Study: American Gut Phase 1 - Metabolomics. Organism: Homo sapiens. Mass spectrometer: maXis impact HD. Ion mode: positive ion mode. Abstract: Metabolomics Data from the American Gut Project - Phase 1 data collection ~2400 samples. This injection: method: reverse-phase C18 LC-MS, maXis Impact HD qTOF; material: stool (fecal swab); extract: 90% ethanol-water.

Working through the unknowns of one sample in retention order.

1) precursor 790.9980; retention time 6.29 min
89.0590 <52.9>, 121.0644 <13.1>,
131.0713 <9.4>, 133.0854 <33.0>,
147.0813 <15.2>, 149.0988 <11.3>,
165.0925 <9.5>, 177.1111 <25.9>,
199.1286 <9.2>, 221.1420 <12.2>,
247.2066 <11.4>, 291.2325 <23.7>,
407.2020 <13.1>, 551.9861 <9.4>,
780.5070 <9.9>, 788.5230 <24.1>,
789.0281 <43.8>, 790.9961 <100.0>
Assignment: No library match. No formula scored well. By mass alone: 89.0590 C4H9O2+.

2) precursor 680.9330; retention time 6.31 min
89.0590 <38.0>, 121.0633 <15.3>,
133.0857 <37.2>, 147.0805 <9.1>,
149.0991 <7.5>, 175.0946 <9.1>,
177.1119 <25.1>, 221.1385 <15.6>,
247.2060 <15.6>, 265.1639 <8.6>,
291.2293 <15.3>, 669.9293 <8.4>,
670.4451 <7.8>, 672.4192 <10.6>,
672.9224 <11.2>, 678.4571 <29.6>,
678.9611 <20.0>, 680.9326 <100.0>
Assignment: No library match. No formula scored well. By mass alone: 89.0590 C4H9O2+.

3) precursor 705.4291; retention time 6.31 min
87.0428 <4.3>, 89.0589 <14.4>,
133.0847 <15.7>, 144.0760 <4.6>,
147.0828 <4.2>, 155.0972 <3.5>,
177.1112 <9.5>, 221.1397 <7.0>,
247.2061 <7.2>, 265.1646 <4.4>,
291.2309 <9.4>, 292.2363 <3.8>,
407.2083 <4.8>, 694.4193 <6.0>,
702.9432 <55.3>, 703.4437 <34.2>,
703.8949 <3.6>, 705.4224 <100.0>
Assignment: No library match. No formula scored well. By mass alone: 144.0760 C5H10N3O2+, 89.0589 C4H9O2+.

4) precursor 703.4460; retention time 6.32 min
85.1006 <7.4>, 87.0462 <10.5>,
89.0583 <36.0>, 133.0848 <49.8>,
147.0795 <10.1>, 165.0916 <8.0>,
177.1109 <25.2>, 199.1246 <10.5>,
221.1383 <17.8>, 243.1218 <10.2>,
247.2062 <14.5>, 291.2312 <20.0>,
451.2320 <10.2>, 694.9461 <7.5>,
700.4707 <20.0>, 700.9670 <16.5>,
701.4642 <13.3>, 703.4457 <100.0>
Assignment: Tentative composition C33H67O15+. Confidence 0.55.
Peak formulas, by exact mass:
85.1006 = C6H13+
133.0848 = C6H13O3+
147.0795 = C10H11O+
165.0916 = C10H13O2+
221.1383 = C10H21O5+
243.1218 = C12H19O5+
247.2062 = C17H27O+
291.2312 = C19H31O2+
703.4457 = C33H67O15+ (precursor)

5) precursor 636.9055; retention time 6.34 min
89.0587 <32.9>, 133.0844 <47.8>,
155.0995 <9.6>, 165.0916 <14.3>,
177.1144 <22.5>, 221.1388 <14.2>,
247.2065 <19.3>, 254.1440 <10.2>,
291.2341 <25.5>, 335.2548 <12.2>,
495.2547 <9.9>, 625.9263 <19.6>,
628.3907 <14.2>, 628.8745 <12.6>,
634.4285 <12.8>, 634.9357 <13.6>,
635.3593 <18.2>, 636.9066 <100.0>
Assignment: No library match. No formula scored well. By mass alone: 165.0916 C10H13O2+, 89.0587 C4H9O2+.

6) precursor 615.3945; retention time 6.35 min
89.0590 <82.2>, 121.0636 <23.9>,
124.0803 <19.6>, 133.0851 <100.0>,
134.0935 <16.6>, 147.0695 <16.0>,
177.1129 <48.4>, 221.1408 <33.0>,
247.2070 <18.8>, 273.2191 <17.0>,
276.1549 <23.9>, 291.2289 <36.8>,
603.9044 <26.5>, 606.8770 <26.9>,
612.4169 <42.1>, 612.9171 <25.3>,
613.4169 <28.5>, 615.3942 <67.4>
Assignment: Tentative composition C29H59O13+. A better scan would help confirm this.

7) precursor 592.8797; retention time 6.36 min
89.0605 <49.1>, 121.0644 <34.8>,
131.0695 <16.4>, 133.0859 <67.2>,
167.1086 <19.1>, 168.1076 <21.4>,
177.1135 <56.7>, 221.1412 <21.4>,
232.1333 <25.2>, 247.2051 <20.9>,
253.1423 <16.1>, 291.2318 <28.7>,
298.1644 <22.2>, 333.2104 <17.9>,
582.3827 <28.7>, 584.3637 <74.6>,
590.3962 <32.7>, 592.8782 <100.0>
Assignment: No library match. No formula scored well. By mass alone: 133.0859 C6H13O3+, 89.0605 C4H9O2+.

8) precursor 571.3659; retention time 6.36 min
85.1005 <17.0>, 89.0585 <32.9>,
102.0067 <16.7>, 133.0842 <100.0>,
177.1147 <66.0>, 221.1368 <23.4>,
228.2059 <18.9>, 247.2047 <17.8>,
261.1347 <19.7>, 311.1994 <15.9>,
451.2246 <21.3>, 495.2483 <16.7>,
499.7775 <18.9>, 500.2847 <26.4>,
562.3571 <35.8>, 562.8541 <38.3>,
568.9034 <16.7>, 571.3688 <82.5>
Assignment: Ion formula C27H55O12+; adduct and structure open. A better scan would help confirm this. Much of the strong signal is not assigned to this ion.

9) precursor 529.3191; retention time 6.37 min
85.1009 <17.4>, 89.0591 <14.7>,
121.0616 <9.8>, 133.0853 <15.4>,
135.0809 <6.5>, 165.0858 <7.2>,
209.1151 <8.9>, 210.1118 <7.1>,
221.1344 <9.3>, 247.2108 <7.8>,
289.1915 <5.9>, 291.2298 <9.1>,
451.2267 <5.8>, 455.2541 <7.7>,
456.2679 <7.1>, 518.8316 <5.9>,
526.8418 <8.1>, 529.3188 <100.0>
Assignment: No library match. No formula scored well. By mass alone: 135.0809 C9H11O+, 89.0591 C4H9O2+, 85.1009 C6H13+.

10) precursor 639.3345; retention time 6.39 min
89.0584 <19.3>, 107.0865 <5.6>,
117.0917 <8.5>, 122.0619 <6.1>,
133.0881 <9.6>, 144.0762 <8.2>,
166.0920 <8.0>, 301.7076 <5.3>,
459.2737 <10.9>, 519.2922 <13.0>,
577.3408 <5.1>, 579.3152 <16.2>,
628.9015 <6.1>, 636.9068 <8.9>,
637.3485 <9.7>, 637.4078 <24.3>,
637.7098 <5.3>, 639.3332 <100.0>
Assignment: Tentative composition C31H52NaO12+. A better scan would help confirm this.

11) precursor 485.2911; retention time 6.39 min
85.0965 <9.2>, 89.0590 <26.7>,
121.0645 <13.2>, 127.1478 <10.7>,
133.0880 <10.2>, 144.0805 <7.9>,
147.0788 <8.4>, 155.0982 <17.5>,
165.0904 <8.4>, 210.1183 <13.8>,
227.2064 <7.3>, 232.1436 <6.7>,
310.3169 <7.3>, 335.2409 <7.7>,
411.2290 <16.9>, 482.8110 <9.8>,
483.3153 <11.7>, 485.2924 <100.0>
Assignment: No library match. No formula scored well. By mass alone: 144.0805 C10H10N+, 127.1478 C9H19+, 89.0590 C4H9O2+.

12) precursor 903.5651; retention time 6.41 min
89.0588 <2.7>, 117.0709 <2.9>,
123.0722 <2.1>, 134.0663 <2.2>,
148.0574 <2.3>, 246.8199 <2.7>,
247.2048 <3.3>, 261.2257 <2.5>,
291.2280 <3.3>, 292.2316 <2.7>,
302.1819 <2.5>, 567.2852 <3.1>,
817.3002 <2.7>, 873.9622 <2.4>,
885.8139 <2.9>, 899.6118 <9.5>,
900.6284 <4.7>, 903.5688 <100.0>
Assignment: Tentative composition C45H84NaO16+. Another ion of the same compound would help confirm this.

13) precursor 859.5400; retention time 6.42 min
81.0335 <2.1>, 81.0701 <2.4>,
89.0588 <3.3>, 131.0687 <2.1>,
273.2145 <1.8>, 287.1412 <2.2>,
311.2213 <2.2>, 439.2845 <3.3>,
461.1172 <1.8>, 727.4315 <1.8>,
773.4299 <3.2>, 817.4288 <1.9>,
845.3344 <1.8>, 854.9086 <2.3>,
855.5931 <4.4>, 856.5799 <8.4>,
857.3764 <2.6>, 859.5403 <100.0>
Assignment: Tentative composition C43H80NaO15+. A better scan would help confirm this.

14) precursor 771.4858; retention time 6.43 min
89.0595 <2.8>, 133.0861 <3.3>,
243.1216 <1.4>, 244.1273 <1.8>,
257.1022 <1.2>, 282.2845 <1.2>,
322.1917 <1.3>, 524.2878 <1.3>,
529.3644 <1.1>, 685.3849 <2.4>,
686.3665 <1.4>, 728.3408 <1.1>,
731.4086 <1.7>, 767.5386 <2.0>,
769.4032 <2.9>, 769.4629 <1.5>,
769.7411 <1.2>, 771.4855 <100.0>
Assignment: Tentative composition C39H72NaO13+. A better scan would help confirm this.

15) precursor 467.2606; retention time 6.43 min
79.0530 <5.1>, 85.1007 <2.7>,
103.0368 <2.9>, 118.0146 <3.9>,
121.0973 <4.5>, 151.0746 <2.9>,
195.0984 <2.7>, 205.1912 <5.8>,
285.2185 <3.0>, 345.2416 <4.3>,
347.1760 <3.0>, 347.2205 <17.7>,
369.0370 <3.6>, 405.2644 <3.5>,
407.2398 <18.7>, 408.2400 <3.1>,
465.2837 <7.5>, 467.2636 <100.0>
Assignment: Tentative composition C23H40NaO8+. Confidence 0.77.
Peak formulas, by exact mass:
85.1007 = C6H13+
151.0746 = C9H11O2+
195.0984 = C9H16NaO3+
285.2185 = C18H30NaO+ (loss of C5H10O7)
345.2416 = C22H33O3+ (loss of CH7NaO5)
407.2398 = C21H36NaO6+ (loss of C2H4O2)
467.2636 = C23H40NaO8+ (precursor)

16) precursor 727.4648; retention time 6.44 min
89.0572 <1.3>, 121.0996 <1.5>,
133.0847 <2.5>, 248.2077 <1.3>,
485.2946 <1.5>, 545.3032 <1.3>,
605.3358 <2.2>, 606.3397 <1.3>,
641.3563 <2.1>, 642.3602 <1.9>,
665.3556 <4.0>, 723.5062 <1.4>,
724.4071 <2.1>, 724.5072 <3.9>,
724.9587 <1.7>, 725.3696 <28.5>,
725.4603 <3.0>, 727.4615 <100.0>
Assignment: Tentative composition C37H68NaO12+. Another ion of the same compound would help confirm this.

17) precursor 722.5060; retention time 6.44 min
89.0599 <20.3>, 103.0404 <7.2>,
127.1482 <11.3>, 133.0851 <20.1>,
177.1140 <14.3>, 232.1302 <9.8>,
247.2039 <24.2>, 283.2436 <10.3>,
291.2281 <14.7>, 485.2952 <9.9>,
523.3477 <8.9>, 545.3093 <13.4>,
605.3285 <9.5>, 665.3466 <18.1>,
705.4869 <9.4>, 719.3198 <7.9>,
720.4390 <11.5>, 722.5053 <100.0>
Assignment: Tentative composition C37H72NO12+.

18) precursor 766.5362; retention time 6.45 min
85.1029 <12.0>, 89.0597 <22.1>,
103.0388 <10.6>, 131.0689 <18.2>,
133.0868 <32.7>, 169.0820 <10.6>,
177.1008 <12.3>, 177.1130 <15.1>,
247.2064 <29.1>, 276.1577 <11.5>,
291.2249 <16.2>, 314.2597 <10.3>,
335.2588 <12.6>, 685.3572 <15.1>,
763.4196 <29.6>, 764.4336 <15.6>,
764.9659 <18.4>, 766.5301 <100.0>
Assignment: Tentative composition C39H76NO13+. A better scan would help confirm this.

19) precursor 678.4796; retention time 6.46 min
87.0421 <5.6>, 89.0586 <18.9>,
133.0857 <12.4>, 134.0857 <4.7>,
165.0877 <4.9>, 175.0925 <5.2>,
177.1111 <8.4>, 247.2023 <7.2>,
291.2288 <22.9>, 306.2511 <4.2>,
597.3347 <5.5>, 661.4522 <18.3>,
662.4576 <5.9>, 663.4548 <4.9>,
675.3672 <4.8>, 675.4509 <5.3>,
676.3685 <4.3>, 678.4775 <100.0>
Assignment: Likely formula C35H64O11 ([M+NH4]+, ion C35H68NO11+).

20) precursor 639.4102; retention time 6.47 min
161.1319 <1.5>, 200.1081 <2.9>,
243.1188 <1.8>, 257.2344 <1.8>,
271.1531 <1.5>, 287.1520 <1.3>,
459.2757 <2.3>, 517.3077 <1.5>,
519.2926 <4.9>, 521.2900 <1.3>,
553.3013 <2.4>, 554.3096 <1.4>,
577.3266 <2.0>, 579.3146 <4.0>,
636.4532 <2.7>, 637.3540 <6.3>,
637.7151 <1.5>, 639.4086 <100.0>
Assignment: Tentative composition C35H59O10+. A better scan would help confirm this.

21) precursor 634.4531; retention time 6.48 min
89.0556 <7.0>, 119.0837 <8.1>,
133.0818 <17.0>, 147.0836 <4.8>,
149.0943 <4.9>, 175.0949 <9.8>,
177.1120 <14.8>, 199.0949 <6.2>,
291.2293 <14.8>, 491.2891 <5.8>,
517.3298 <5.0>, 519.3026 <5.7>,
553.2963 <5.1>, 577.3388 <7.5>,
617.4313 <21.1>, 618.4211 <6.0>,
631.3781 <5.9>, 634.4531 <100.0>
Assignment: Tentative composition C33H64NO10+.

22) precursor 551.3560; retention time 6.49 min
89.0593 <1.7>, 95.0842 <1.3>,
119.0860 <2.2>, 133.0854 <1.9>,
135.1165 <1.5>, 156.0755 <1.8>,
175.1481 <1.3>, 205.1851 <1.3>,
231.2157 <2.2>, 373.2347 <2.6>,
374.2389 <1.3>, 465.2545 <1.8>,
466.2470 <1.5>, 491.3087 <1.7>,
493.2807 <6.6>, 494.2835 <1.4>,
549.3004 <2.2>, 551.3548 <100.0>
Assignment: Tentative composition C31H51O8+. A better scan would help confirm this.

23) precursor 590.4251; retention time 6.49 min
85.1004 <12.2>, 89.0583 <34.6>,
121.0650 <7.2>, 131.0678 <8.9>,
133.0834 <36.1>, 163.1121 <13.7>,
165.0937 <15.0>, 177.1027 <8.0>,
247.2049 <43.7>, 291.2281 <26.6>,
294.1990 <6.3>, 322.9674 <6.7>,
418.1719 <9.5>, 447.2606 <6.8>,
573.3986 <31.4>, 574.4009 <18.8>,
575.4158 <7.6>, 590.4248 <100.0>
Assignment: [M+NH4]+ of C31H56O9, probably CCCCCCCCCc1ccc(OCCOCCOCCOCCOCCOCCOCCOCCO)cc1.

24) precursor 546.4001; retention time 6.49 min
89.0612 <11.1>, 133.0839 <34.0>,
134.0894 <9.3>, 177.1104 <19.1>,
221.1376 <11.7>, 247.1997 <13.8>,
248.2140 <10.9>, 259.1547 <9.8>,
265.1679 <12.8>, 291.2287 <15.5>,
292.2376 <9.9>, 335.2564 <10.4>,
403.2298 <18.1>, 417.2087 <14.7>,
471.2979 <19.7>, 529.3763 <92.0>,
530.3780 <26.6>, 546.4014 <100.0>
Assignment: Likely formula C29H52O8 ([M+NH4]+, ion C29H56NO8+).

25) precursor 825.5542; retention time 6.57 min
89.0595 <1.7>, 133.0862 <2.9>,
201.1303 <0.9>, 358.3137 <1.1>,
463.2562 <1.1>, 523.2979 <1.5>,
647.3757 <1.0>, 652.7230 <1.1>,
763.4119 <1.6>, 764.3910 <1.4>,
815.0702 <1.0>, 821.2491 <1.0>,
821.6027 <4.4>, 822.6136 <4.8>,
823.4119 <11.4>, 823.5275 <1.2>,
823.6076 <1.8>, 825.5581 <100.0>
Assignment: Tentative composition C40H82NaO15+. Another ion of the same compound would help confirm this.
